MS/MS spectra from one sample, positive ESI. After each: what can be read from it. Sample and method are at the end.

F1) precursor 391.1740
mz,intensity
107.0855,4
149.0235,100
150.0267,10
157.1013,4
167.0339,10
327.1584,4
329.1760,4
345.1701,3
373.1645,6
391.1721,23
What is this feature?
Composition C21H27O7+; not identified further. A better scan would help confirm this. Estimated probability 0.96. RT 6.4 min.
Annotated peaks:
m/z 149.0235 C8H5O3+
m/z 167.0339 C8H7O4+
m/z 327.1584 C20H23O4+ (CH2O2 + H2O lost)
m/z 373.1645 C21H25O6+ (H2O lost)
m/z 391.1721 C21H27O7+ (precursor)

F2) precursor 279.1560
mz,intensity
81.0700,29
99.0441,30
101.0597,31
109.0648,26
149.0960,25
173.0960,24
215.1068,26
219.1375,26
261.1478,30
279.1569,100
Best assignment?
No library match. Formula candidates: C10H24N4O3P+ (score 0.15, explains 91%); C14H24NaO4+ (score 0.09, explains 77%). By mass alone: 81.0700 C6H9+. RT 6.4 min.

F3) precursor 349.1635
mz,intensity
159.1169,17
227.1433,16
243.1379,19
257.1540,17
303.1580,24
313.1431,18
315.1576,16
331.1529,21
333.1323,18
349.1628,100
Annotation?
Likely formula C19H24O6 ([M+H]+, ion C19H25O6+). Estimated probability 0.84. RT 6.4 min.
Annotated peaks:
m/z 159.1169 C12H15+
m/z 227.1433 C16H19O+
m/z 243.1379 C16H19O2+
m/z 257.1540 C17H21O2+ (C2H4O4 lost)
m/z 303.1580 C18H23O4+ (CH2O2 lost)
m/z 313.1431 C19H21O4+ (2 H2O lost)
m/z 331.1529 C19H23O5+ (H2O lost)
m/z 333.1323 C18H21O6+ (CH4 lost)
m/z 349.1628 C19H25O6+ (precursor)
Ranked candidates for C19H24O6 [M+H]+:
Eurycomalactone, CC1=CC(=O)C(O)C2(C)C1CC(=O)C1(C)C3C(=O)OC(C3C)C(O)C12 (15%)
CC(C)C1OC(=O)C=C2C3(C)CCC(O)C4(C)C(=O)OC(C34)C3OC213 (4%)
CC(CO)C1OC(=O)C=C2C3(C)CCCC4(C)C(=O)OC(C43)C3OC213 (3%)
other (78%)

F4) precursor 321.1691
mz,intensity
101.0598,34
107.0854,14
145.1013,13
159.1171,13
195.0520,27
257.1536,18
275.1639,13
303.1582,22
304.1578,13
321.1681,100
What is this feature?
Likely formula C18H24O5 ([M+H]+, ion C18H25O5+). Estimated probability 0.84. RT 6.5 min.
Annotated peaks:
m/z 101.0598 C5H9O2+
m/z 107.0854 C8H11+
m/z 145.1013 C11H13+
m/z 159.1171 C12H15+
m/z 257.1536 C17H21O2+ (CH2O2 + H2O lost)
m/z 275.1639 C17H23O3+ (CH2O2 lost)
m/z 303.1582 C18H23O4+ (H2O lost)
m/z 321.1681 C18H25O5+ (precursor)

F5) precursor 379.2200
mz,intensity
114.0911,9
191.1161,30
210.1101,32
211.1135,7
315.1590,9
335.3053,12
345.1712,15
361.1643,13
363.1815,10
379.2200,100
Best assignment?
Likely formula C18H32N2O5 ([M+Na]+, ion C18H32N2NaO5+). Estimated probability 0.76. RT 6.5 min.
Annotated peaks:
m/z 114.0911 C6H12NO+
m/z 191.1161 C9H16N2NaO+
m/z 210.1101 C9H17NNaO3+
m/z 379.2200 C18H32N2NaO5+ (precursor)

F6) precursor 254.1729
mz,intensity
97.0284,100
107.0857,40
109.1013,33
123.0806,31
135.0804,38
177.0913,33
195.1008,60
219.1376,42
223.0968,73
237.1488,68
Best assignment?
Tentative composition C14H24NO3+. This spectrum alone may not be enough to confirm it. Estimated probability 0.57. RT 6.5 min.
Annotated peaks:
m/z 97.0284 C5H5O2+
m/z 107.0857 C8H11+
m/z 109.1013 C8H13+
m/z 123.0806 C8H11O+
m/z 135.0804 C9H11O+
m/z 177.0913 C11H13O2+ (C3H11NO lost)
m/z 195.1008 C11H15O3+ (C3H9N lost)
m/z 219.1376 C14H19O2+ (H2O + NH3 lost)
m/z 237.1488 C14H21O3+ (NH3 lost)

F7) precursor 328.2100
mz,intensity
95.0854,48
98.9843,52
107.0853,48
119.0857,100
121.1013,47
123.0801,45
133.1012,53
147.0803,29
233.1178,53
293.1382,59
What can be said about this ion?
Tentative composition C17H30NO5+. A better scan would help confirm this. Estimated probability 0.57. RT 6.5 min.
Annotated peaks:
m/z 95.0854 C7H11+
m/z 107.0853 C8H11+
m/z 119.0857 C9H11+
m/z 121.1013 C9H13+
m/z 123.0801 C8H11O+
m/z 133.1012 C10H13+
m/z 147.0803 C10H11O+
m/z 233.1178 C14H17O3+ (C3H13NO2 lost)
Ranked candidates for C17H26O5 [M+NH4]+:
Hymenolide, C=C1C(=O)OC2CC(C)C3CC(O)OC(OCC)C3(C)CC12 (7%)
Dimethylhymenoxon, C=C1C(=O)OC2CC(C)C3CC(OC)OC(OC)C3(C)CC12 (5%)
Botrydial, CC(=O)OC1CC(C)C(C=O)C2(O)C1C(C)(C)CC2(C)C=O (3%)
other (85%)

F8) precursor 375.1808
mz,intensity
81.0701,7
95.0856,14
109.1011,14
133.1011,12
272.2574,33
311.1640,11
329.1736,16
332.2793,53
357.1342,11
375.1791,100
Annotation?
Tentative composition C21H27O6+. Estimated probability 0.60. RT 6.6 min.
Annotated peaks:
m/z 81.0701 C6H9+
m/z 95.0856 C7H11+
m/z 109.1011 C8H13+
m/z 133.1011 C10H13+
m/z 311.1640 C20H23O3+ (CH2O2 + H2O lost)
m/z 329.1736 C20H25O4+ (CH2O2 lost)
m/z 375.1791 C21H27O6+ (precursor)

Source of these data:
Source given for the study: environmental samples
MS platform: Q Exactive
Preparation in this study: Seawater extracted on PPL solid-phase cartridges, eluted with methanol; LC-MS/MS in positive mode on a Q Exactive.
Extract: PPL solid-phase extraction
Material: seawater dissolved organic matter
Method: positive mode
Project: Marine DOM Hawaii K-Bay Survey
Accession: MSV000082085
